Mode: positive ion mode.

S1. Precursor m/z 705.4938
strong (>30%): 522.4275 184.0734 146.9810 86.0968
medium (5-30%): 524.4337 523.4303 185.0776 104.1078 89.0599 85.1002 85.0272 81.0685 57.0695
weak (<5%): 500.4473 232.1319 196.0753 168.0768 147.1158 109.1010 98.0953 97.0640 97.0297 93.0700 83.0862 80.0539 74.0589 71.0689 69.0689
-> Ion formula probably C38H71N2NaO6P+. Another ion of the same compound would help confirm this. Estimated probability 0.61. tR 435 s.
Peak formulas, by exact mass: m/z 196.0753 C13H10NO+; m/z 109.1010 C8H13+; m/z 104.1078 C5H14NO+; m/z 93.0700 C7H9+; m/z 86.0968 C5H12N+; m/z 85.1002 C6H13+; m/z 57.0695 C4H9+

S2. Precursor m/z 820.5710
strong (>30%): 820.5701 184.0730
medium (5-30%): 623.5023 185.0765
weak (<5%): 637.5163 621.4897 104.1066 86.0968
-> Ion formula probably C43H83NO11P+. Estimated probability 0.54. tR 452 s.
Peak formulas, by exact mass: m/z 820.5701 C43H83NO11P+ precursor; m/z 104.1066 C5H14NO+

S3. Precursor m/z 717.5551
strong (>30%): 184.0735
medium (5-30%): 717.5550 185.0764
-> Ion formula probably C39H78N2O7P+. tR 527 s.

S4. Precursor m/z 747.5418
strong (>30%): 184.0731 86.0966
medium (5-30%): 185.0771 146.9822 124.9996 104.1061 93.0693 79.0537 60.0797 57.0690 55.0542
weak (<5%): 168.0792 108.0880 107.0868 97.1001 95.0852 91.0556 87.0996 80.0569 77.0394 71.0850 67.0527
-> Likely the lipid SM 38:7;O2 (C43H75N2O6P, [M+H]+). Estimated probability 0.75. tR 568 s.
Peak formulas, by exact mass: m/z 124.9996 C2H6O4P+; m/z 104.1061 C5H14NO+; m/z 93.0693 C7H9+; m/z 86.0966 C5H12N+; m/z 79.0537 C6H7+; m/z 57.0690 C4H9+; m/z 55.0542 C4H7+

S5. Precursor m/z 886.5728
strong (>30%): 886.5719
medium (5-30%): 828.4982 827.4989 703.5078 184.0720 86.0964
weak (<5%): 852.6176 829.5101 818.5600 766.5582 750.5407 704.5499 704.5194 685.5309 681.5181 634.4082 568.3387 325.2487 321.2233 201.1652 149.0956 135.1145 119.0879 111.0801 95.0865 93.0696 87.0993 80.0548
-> Losses from the precursor: C3H9N to 827.4989. Fragments with one fitting formula: 93.0696 C7H9+, 86.0964 C5H12N+. tR 588 s.

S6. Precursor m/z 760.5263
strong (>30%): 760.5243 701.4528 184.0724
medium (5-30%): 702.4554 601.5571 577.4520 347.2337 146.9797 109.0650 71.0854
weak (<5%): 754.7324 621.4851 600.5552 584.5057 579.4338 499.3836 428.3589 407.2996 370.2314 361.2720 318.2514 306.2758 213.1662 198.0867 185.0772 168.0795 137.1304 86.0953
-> Ion formula probably C42H76NNaO7P+. Estimated probability 0.58. tR 600 s.
Peak formulas, by exact mass: m/z 760.5243 C42H76NNaO7P+ precursor; m/z 702.4554 C39H68NaO7P+•; m/z 701.4528 C39H67NaO7P+; m/z 601.5571 C40H73O3+; m/z 306.2758 C18H37NNaO+; m/z 109.0650 C7H9O+; m/z 71.0854 C5H11+

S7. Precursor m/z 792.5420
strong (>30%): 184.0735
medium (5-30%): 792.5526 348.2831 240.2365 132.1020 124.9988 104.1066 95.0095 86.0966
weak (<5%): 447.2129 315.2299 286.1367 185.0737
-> Fragments with one fitting formula: 132.1020 C6H14NO2+, 104.1066 C5H14NO+, 86.0966 C5H12N+. tR 606 s.

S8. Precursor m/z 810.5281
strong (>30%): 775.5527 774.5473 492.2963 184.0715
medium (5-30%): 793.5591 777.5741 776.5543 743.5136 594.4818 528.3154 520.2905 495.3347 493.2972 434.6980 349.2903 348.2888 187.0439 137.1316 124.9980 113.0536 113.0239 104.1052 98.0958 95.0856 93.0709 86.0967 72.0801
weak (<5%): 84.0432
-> Ion formula probably C44H77NO10P+. Some main peaks are unassigned, so the spectrum may be mixed. tR 609 s.

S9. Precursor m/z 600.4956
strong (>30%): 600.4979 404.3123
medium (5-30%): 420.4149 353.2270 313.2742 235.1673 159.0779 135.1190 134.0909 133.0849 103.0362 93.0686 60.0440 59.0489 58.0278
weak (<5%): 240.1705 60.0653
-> Fragments with one fitting formula: 60.0440 C2H6NO+, 59.0489 C3H7O+. tR 631 s.

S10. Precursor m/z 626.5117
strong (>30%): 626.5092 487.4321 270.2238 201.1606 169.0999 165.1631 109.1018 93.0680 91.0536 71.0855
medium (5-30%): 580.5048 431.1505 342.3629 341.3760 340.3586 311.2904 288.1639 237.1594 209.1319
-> Losses from the precursor: CH2O2 to 580.5048. Fragments with one fitting formula: 165.1631 C12H21+, 109.1018 C8H13+, 91.0536 C7H7+, 71.0855 C5H11+. Often a marker: 91.0536 (benzyl or tropylium); isomers are possible. tR 658 s.

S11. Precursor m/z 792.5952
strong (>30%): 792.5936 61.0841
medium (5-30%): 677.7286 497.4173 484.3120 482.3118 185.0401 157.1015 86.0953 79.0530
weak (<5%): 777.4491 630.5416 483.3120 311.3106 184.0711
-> Losses from the precursor: C6H10O5 to 630.5416. Fragments with one fitting formula: 157.1015 C12H13+. tR 679 s.

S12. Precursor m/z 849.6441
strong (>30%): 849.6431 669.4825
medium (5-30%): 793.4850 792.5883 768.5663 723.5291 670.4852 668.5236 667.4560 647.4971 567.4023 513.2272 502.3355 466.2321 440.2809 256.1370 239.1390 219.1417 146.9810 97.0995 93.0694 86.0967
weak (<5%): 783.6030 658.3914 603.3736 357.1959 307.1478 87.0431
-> Fragments with one fitting formula: 93.0694 C7H9+, 86.0967 C5H12N+. Often a marker: 86.0967 (leucine or isoleucine immonium); isomers are possible. tR 682 s.

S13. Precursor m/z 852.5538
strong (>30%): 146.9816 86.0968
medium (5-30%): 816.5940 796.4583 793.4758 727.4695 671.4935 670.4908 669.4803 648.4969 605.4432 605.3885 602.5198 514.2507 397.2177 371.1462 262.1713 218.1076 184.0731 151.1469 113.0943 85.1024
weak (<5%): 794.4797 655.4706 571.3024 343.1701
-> Ion formula probably C50H79NO8P+. A better scan would help confirm this. Estimated probability 0.74. tR 684 s.
Peak formulas, by exact mass: m/z 793.4758 C47H70O8P+; m/z 727.4695 C43H68O7P+; m/z 670.4908 C38H71O7P+•; m/z 397.2177 C28H29O2+; m/z 343.1701 C24H23O2+; m/z 86.0968 C5H12N+

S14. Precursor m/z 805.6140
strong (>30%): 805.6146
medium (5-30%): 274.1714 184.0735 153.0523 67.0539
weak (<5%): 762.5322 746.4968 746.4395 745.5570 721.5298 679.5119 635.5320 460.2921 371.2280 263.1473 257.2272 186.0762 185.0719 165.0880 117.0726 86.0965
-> Fragments with one fitting formula: 86.0965 C5H12N+, 67.0539 C5H7+. tR 684 s.

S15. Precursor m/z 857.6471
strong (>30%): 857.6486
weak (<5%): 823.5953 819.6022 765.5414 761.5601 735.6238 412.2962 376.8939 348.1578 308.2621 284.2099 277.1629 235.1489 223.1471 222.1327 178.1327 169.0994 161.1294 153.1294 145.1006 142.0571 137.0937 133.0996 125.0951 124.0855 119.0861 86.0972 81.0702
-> Fragments with one fitting formula: 145.1006 C11H13+, 119.0861 C9H11+, 86.0972 C5H12N+, 81.0702 C6H9+. Often a marker: 86.0972 (leucine or isoleucine immonium); isomers are possible. tR 697 s.

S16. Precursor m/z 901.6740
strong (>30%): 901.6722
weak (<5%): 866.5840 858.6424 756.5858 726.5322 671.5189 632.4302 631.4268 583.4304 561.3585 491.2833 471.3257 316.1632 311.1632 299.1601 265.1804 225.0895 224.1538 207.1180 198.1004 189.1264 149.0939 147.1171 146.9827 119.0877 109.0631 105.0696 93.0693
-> Fragments with one fitting formula: 147.1171 C11H15+, 105.0696 C8H9+, 93.0693 C7H9+. tR 698 s.

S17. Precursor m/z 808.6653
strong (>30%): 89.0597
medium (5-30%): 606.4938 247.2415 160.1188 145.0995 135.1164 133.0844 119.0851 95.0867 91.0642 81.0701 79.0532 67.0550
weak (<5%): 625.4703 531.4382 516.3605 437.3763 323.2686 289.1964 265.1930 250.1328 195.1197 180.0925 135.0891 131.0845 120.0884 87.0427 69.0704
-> Fragments with one fitting formula: 135.1164 C10H15+, 119.0851 C9H11+, 89.0597 C4H9O2+, 81.0701 C6H9+, 67.0550 C5H7+. Often a marker: 89.0597 (polyethylene glycol unit); isomers are possible. tR 702 s.

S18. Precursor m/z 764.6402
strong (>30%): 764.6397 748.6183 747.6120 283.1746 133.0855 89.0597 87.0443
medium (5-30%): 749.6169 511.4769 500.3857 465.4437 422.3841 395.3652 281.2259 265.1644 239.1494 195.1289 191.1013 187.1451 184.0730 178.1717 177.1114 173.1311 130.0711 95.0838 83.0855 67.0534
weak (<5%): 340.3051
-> Losses from the precursor: NH3 to 747.6120. Fragments with one fitting formula: 89.0597 C4H9O2+, 87.0443 C4H7O2+, 83.0855 C6H11+, 67.0534 C5H7+. Often a marker: 89.0597 (polyethylene glycol unit); isomers are possible. tR 703 s.

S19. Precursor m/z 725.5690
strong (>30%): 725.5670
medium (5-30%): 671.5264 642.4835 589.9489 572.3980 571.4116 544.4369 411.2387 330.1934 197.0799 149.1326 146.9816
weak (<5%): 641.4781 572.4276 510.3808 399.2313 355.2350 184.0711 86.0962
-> Fragments with one fitting formula: 149.1326 C11H17+, 86.0962 C5H12N+. tR 706 s.

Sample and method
Organism or sample type: Tunicata
Instrument: 6545 Q-TOF LC/MS
Preparation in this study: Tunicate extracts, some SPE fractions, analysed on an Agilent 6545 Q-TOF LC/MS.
Material: tunicate
Method: Agilent 6545 Q-TOF LC/MS
Study: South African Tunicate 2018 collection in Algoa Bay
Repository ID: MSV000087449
